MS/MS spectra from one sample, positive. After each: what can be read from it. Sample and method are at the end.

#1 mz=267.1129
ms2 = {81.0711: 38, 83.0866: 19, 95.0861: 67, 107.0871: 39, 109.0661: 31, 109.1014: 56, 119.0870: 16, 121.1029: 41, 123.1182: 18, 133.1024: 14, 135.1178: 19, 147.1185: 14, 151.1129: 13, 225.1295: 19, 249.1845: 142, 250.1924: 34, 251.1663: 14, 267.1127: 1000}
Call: Fragments with one fitting formula: 135.1178 C10H15+, 109.1014 C8H13+, 95.0861 C7H11+. RT 4.6 min.

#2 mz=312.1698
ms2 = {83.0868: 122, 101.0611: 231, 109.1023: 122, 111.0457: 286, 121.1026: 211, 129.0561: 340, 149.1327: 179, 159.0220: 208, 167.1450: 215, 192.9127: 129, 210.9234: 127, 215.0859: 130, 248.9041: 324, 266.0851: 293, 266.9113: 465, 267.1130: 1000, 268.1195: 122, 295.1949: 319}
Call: Neutral losses: C2H7N to 267.1130. Fragments with one fitting formula: 149.1327 C11H17+. RT 4.6 min.

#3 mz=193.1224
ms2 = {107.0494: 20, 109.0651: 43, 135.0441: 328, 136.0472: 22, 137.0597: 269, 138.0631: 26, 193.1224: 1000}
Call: Likely formula C12H16O2 ([M+H]+, ion C12H17O2+). Confidence 0.82. RT 4.6 min.
Fragment ions: 193.1224 C12H17O2+ precursor; 137.0597 C8H9O2+ loss of C4H8; 135.0441 C8H7O2+ loss of C4H10; 109.0651 C7H9O+ loss of C5H8O; 107.0494 C7H7O+ loss of C5H10O

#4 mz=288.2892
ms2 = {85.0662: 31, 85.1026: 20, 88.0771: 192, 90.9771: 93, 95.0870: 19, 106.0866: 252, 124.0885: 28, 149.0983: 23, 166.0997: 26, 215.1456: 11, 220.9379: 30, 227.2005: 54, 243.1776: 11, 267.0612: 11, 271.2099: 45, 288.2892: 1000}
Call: Ion formula probably C17H38NO2+. RT 4.6 min.

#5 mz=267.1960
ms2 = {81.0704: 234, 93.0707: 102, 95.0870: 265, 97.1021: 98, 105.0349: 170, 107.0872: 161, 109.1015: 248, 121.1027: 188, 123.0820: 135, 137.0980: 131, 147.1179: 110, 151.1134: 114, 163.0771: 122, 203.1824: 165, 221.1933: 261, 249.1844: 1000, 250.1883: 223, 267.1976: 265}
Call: Fragments with one fitting formula: 109.1015 C8H13+, 93.0707 C7H9+, 81.0704 C6H9+. RT 4.6 min.

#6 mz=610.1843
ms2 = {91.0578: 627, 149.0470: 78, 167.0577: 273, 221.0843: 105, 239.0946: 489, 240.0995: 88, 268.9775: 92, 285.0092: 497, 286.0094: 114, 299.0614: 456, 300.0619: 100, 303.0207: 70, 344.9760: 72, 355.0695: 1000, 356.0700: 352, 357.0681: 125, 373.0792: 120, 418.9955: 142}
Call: Reads as siloxane background ion. Confidence 0.95. RT 4.6 min.

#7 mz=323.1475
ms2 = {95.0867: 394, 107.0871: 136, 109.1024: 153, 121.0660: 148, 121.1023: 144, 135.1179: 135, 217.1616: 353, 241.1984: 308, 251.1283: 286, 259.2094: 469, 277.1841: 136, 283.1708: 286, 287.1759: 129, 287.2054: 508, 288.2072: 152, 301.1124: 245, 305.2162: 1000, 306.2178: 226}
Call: Unknown. RT 4.7 min.

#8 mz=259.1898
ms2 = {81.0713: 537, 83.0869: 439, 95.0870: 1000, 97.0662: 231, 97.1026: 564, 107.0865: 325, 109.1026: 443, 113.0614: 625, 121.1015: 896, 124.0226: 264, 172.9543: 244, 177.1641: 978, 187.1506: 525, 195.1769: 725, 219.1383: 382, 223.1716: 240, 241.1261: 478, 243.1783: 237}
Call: Ion formula probably C14H27O4+. The call may need more than this one scan. RT 4.7 min.

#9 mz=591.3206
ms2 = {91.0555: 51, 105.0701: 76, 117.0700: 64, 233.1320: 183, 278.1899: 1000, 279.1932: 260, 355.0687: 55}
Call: Fragments with one fitting formula: 117.0700 C9H9+, 105.0701 C8H9+. RT 4.7 min.

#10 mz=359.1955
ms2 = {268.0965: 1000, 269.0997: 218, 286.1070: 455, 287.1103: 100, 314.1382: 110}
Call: Ion formula probably C20H27N2O4+. Much of the strong signal is not assigned to this ion. RT 4.7 min.

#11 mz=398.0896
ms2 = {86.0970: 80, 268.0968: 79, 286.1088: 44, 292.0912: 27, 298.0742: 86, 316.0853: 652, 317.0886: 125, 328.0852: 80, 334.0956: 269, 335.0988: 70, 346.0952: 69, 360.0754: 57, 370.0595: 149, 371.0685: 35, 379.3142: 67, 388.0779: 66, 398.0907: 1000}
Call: Neutral losses: C2H4 to 370.0595. Fragments with one fitting formula: 86.0970 C5H12N+. RT 4.7 min.

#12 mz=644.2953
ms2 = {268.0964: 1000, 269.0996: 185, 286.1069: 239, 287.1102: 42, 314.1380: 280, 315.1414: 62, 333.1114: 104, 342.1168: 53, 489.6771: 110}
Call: Composition C36H42N3O8+; not identified further. This ion alone may not settle the call. RT 4.7 min.

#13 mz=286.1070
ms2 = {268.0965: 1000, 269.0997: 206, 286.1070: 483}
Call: [M+H]+ of C16H15NO4, probably Coumarin 343, O=C(O)c1cc2cc3c4c(c2oc1=O)CCCN4CCC3. Likely class: Coumarins and derivatives. Confidence 0.82. RT 4.7 min.
Candidates for C16H15NO4 [M+H]+, with the chance of each: Coumarin 343, O=C(O)c1cc2cc3c4c(c2oc1=O)CCCN4CCC3 0.82; other 0.18
Fragment ions: 286.1070 C16H16NO4+ precursor; 268.0965 C16H14NO3+ loss of H2O

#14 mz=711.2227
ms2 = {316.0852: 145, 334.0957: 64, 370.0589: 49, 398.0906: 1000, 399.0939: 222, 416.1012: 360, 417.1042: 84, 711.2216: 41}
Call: Unassigned. RT 4.8 min.

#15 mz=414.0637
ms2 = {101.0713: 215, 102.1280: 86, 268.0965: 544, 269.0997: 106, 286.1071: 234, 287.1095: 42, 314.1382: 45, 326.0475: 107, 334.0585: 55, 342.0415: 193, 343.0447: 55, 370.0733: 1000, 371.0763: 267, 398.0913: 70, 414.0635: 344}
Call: Fragments with one fitting formula: 102.1280 C6H16N+, 101.0713 C4H9N2O+. RT 4.8 min.

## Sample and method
MS platform: Q Exactive
Preparation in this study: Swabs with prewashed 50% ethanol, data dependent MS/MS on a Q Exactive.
This injection: run type: pooled QC
Project: MS Group 4 Person 4.1 through 4.4
Accession: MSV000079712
